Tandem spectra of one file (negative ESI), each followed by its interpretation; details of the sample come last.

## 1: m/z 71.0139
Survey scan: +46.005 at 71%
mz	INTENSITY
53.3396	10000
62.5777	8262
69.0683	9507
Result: Tentative composition C3H3O2-. Another ion of the same compound would help confirm this. Much of the strong signal is not assigned to this ion. tR 23.4 min. Collision energy 53.

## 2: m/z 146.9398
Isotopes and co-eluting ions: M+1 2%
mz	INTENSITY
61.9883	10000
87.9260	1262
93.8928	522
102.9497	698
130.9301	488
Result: Likely inorganic or metal-containing ion. A better scan would help confirm this. (p = 0.78). tR 24.2 min. Collision energy 53.

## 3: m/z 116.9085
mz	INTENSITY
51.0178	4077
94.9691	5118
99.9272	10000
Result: Likely inorganic or metal-containing ion. A better scan would help confirm this. (p = 0.78). tR 24.0 min. Collision energy 53.

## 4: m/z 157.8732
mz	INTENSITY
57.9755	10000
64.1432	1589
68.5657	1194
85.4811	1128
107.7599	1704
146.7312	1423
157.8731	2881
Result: Likely inorganic or metal-containing ion. A better scan would help confirm this. (p = 0.78). tR 24.1 min. Collision energy 53.

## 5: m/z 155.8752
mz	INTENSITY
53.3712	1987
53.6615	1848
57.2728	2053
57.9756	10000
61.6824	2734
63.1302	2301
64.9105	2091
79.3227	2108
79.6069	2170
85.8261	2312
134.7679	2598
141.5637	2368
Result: Likely inorganic or metal-containing ion. A better scan would help confirm this. (p = 0.78). tR 23.3 min. Collision energy 53.

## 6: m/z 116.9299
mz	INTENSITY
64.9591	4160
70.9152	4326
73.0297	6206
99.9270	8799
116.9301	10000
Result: Likely inorganic or metal-containing ion. (p = 0.80) The spectrum may be mixed. tR 24.2 min. Collision energy 53.

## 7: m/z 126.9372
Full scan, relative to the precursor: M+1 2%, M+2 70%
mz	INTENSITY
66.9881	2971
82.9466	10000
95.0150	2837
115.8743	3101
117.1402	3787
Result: Likely inorganic or metal-containing ion. (p = 0.65). tR 23.5 min. Collision energy 53.

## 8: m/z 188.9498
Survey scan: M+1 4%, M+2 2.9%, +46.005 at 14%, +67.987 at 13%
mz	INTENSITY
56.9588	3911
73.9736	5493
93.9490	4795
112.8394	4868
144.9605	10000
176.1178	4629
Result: Likely inorganic or metal-containing ion. (p = 0.65). tR 23.3 min. Collision energy 53.

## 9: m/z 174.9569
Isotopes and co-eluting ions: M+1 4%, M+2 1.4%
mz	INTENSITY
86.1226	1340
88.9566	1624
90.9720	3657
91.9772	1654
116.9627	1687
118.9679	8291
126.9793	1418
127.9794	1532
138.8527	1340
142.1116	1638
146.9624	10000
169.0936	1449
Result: Mass differences fit CO to 146.9624, C3H2O3 to 88.9566. tR 23.6 min. Collision energy 53.

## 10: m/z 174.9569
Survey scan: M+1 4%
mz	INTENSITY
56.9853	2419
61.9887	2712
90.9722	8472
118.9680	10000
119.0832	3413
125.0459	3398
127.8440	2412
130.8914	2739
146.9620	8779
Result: Mass differences fit CO to 146.9620. tR 23.2 min. Collision energy 53.

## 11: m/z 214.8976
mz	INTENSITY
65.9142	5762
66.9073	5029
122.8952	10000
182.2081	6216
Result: Likely inorganic or metal-containing ion. (p = 0.65). tR 23.2 min. Collision energy 53.

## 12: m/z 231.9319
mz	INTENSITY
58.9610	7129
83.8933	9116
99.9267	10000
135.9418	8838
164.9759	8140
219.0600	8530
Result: Likely inorganic or metal-containing ion. (p = 0.65). tR 23.9 min. Collision energy 53.

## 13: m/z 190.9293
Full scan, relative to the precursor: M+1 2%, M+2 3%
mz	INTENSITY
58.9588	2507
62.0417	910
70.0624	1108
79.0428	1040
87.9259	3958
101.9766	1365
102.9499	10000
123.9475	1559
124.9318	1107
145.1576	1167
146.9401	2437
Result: Likely inorganic or metal-containing ion. (p = 0.80). tR 23.3 min. Collision energy 53.

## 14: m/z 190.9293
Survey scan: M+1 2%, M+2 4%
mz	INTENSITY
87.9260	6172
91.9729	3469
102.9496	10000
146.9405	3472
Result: Likely inorganic or metal-containing ion. (p = 0.80). tR 24.1 min. Collision energy 53.

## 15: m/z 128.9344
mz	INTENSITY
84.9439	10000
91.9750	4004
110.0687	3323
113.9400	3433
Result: Likely inorganic or metal-containing ion. (p = 0.65) The spectrum may be mixed. tR 24.0 min. Collision energy 53.

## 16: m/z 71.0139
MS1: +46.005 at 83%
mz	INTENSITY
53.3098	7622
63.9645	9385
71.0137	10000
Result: Tentative composition C3H3O2-. Another ion of the same compound would help confirm this. Much of the strong signal is not assigned to this ion. tR 24.3 min. Collision energy 53.

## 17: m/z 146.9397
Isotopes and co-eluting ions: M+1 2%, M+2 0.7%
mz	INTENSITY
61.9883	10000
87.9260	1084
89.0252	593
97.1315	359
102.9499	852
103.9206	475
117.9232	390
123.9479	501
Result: Likely inorganic or metal-containing ion. A better scan would help confirm this. (p = 0.78). tR 23.4 min. Collision energy 53.

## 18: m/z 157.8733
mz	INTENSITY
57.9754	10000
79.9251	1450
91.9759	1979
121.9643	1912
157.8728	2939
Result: Likely inorganic or metal-containing ion. (p = 0.65). tR 23.6 min. Collision energy 53.

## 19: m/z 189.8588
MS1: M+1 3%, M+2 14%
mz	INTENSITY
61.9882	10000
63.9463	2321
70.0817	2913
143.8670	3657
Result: Likely inorganic or metal-containing ion. (p = 0.65). tR 23.5 min. Collision energy 53.

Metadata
Source: Rattus norvegicus
Instrument: Thermo Q Exactive Orbitrap
Time: 3 weeks treatment
Material: serum
Health: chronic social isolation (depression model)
Treatment: vehicle (saline)
Sample: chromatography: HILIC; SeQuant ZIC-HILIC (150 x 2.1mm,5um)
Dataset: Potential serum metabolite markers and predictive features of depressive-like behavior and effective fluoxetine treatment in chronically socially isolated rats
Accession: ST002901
